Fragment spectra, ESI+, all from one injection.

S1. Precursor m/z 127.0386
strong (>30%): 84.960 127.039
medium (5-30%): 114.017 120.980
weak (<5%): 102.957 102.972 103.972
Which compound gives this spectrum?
Reads as inorganic or metal-containing ion. Confidence 0.80. Elutes at 0.7 min.

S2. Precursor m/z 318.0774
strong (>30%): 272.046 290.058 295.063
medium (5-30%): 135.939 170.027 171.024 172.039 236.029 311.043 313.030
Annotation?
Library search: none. Formula: undetermined. Elutes at 0.9 min.

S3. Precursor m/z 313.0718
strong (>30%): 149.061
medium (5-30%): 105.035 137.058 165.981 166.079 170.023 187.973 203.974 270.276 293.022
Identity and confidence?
Tentative composition C17H13O6+. Confidence 0.55. Elutes at 0.9 min.
Fragment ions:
- 149.061 C9H9O2+ (C8H4O4 lost)

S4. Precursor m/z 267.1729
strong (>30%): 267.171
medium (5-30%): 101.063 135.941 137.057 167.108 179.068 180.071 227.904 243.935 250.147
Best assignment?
Tentative composition C14H23N2O3+. This scan alone may not settle the call. Elutes at 0.9 min.

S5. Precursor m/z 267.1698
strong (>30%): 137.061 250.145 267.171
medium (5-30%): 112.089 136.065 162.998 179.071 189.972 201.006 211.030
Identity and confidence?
Tentative composition C14H23N2O3+. Elutes at 0.9 min.

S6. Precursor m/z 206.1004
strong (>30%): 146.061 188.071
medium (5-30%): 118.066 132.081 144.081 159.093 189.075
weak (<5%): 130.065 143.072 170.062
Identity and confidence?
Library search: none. Formula: undetermined. Fragments with one fitting formula: 132.081 C9H10N+, 118.066 C8H8N+. Elutes at 0.9 min.

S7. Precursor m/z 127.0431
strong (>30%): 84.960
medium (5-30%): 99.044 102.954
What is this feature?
Reads as inorganic or metal-containing ion. This scan alone may not settle the call. Confidence 0.59. Elutes at 1.0 min.

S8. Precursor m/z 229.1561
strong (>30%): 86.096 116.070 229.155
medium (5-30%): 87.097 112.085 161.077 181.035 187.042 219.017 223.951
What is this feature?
Ion C11H21N2O3+, likely [M+H]+ of C11H20N2O3; structure open. Class: Carboxylic acids and derivatives. Confidence 0.80. Elutes at 1.0 min.
Fragment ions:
- 229.155 C11H21N2O3+ (precursor)
- 116.070 C5H10NO2+ (C6H11NO lost)
- 86.096 C5H12N+ (C6H9NO3 lost)
Possible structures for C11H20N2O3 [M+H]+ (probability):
- H-Ile-Pro-OH, CCC(C)C(N)C(=O)N1CCCC1C(=O)O, p=13%
- Leucylproline, CC(C)CC(N)C(=O)N1CCCC1C(=O)O, p=9%
- none of these, p=78%

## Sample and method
Source: Homo sapiens
Instrument: impact
Sample: extract: ethanol-water (9:1); material: feces; method: C18 reverse phase, ESI positive, Maxis Impact HD; clinical group: healthy; time: day 6
Data set: Malawi Legume Study
